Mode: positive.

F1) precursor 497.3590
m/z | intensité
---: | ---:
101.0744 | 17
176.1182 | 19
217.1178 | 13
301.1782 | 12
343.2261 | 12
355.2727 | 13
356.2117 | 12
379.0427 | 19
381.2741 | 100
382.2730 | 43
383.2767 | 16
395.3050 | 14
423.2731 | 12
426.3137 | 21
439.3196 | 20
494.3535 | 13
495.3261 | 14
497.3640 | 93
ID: Ranked ion formulas (unconfirmed): C27H49N2O6+ 0.14. RT = 7.8 min

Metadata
Organism or sample type: Homo sapiens
Mass spectrometer: maXis
Run details: time: Week 7; material: skin swab, armpit; clinical group: healthy; method: reverse phase C18, positive ESI, Maxis Impact II
Data set: Lululemon clothes study
Keywords: clothes, beauty
